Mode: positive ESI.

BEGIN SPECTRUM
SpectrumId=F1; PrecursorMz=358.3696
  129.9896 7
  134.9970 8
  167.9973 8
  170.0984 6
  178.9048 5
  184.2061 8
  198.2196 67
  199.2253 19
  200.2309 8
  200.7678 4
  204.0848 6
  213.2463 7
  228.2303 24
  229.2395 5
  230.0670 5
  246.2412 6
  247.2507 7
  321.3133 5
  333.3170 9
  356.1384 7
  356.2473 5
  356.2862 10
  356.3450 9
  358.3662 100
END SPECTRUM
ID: Tentative composition C22H48NO2+. Estimated probability 0.64. Observed at 835 s.
Peak assignments: m/z 358.3662 C22H48NO2+ (precursor); m/z 246.2412 C14H32NO2+ (loss of C8H16); m/z 228.2303 C14H30NO+ (loss of C8H18O); m/z 198.2196 C13H28N+ (loss of C9H20O2); m/z 184.2061 C12H26N+ (loss of C10H22O2)

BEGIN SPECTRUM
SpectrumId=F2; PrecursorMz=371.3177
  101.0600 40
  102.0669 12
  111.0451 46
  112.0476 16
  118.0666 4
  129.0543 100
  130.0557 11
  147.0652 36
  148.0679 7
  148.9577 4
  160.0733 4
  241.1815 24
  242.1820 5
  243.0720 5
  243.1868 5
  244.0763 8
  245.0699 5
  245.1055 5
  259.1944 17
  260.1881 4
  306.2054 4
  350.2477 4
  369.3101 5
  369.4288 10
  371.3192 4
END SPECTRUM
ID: Likely formula C22H42O4 ([M+H]+, ion C22H43O4+). Another ion of the same compound would help confirm this. Estimated probability 0.75. Observed at 796 s.
Peak assignments: m/z 371.3192 C22H43O4+ (precursor); m/z 241.1815 C14H25O3+ (loss of C8H18O); m/z 147.0652 C6H11O4+; m/z 129.0543 C6H9O3+; m/z 111.0451 C6H7O2+; m/z 101.0600 C5H9O2+

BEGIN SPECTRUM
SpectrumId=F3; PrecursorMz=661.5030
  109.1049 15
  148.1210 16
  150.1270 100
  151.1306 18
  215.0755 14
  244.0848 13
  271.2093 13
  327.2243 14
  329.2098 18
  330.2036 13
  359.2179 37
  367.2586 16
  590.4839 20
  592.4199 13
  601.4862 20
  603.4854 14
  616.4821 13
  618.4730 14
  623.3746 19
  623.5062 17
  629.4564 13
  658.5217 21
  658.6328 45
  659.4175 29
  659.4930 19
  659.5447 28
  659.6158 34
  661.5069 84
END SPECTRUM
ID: Mass differences fit CH3NO to 616.4821. Formula: undetermined. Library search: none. Observed at 849 s.

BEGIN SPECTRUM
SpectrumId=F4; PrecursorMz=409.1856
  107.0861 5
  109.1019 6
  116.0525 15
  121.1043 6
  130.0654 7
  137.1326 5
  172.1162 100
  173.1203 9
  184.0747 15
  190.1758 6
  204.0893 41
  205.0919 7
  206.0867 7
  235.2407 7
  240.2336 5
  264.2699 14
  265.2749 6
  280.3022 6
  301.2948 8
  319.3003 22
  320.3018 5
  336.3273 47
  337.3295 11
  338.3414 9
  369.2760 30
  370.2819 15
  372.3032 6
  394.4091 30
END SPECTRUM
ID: Fragments with one fitting formula: 109.1019 C8H13+, 107.0861 C8H11+. Formula: undetermined. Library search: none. Observed at 779 s.

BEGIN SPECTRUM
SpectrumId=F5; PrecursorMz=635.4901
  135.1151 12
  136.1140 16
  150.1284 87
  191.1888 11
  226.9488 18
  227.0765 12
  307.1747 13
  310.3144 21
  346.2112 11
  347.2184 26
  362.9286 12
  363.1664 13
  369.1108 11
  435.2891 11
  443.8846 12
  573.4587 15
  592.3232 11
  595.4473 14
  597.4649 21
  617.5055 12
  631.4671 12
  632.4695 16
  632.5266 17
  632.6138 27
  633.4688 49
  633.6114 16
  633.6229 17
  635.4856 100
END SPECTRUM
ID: Fragments with one fitting formula: 150.1284 C10H16N+. Formula: undetermined. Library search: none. Observed at 842 s.

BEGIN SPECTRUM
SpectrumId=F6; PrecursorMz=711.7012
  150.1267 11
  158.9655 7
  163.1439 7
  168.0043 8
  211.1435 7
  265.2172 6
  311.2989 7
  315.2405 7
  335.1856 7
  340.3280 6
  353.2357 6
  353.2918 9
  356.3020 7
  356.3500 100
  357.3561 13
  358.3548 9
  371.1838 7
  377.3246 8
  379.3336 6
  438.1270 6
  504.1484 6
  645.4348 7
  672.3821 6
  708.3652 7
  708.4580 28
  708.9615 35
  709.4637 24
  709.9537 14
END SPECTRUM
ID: Tentative composition C44H91N2O4+. Another ion of the same compound would help confirm this. Much of the strong signal is not assigned to this ion. Observed at 773 s.

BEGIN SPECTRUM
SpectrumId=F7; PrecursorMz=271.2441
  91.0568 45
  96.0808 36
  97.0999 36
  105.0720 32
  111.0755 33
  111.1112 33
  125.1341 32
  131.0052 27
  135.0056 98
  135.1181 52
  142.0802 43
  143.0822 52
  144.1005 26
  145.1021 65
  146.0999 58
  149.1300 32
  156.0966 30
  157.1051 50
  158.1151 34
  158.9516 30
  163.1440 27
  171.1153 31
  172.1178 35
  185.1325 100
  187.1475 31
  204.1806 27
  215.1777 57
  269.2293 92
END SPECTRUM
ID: Tentative composition C20H31+. Observed at 767 s.

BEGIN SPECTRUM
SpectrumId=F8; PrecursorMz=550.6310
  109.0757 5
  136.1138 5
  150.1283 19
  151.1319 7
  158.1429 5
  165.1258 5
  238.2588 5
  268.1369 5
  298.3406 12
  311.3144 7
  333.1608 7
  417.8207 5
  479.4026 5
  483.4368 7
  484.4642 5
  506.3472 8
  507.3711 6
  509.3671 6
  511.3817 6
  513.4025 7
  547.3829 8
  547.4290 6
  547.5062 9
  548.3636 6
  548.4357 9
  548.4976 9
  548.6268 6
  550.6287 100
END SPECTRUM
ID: Tentative composition C38H80N+. Observed at 860 s.

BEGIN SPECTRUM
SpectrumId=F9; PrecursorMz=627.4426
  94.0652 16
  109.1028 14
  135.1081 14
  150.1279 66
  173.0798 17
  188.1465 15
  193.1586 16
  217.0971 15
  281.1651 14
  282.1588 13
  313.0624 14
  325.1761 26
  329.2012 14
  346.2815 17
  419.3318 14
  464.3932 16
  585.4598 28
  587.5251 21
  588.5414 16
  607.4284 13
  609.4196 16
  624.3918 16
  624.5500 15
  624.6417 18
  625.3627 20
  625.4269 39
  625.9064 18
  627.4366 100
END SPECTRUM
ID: Mass differences fit HF to 607.4284. Fragments with one fitting formula: 150.1279 C10H16N+, 109.1028 C8H13+. Formula: undetermined. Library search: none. Observed at 841 s.

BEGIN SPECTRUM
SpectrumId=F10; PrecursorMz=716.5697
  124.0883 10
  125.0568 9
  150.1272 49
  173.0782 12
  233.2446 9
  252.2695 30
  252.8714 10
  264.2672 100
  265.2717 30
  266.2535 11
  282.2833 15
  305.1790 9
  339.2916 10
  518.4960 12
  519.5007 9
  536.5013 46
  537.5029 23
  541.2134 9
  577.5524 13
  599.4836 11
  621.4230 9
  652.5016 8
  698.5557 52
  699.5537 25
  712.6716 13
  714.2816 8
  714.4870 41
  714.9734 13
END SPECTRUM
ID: Likely formula C40H77NO9 ([M+H]+, ion C40H78NO9+). Class: Sphingolipids. Estimated probability 0.75. Observed at 833 s.
Peak assignments: m/z 698.5557 C40H76NO8+ (loss of H2O); m/z 599.4836 C35H67O7+ (loss of C5H11NO2); m/z 577.5524 C38H73O3+ (loss of C2H5NO6); m/z 537.5029 C38H65O+ (loss of C2H13NO8); m/z 536.5013 C34H66NO3+ (loss of C6H12O6); m/z 518.4960 C34H64NO2+ (loss of C6H14O7); m/z 264.2672 C18H34N+; m/z 252.2695 C17H34N+; m/z 150.1272 C10H16N+

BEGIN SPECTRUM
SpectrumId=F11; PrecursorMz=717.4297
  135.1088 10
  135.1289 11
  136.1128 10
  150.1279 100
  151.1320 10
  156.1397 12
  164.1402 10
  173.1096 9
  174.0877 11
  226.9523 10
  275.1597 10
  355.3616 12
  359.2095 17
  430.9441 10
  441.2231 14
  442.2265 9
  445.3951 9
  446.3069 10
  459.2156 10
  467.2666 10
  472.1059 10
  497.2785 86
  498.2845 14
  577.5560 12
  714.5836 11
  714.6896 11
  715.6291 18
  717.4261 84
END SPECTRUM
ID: Fragments with one fitting formula: 156.1397 C9H18NO+, 150.1279 C10H16N+, 136.1128 C9H14N+. Formula: undetermined. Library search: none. Observed at 864 s.

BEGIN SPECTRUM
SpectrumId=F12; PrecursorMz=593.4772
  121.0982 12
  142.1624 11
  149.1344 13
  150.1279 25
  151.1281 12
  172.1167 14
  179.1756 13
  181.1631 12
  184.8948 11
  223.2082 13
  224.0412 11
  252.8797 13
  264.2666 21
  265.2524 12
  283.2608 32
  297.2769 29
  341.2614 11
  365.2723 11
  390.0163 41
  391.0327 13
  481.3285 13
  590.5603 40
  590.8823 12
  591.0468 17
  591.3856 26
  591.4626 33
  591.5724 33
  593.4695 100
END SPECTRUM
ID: Fragments with one fitting formula: 150.1279 C10H16N+. Formula: undetermined. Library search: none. Observed at 791 s.

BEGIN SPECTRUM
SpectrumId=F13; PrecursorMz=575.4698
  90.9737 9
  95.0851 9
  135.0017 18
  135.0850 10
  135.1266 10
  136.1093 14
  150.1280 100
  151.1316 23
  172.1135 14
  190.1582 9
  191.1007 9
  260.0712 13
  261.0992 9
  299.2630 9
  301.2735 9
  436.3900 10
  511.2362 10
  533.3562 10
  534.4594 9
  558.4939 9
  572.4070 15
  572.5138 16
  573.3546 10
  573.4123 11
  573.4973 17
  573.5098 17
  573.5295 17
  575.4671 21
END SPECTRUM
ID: Fragments with one fitting formula: 150.1280 C10H16N+. Formula: undetermined. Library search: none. Observed at 864 s.

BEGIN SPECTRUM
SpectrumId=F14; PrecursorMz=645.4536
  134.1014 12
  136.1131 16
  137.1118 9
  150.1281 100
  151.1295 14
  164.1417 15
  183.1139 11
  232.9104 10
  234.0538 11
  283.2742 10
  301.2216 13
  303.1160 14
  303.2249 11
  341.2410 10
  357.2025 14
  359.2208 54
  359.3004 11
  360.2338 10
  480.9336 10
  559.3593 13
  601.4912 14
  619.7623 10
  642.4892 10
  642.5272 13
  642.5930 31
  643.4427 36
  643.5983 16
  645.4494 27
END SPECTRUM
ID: Fragments with one fitting formula: 150.1281 C10H16N+, 136.1131 C9H14N+. Formula: undetermined. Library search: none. Observed at 865 s.

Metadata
Source given for the study: mixed oral bacterial isolates
Instrument: maXis
Material: biofilm extract
Dataset: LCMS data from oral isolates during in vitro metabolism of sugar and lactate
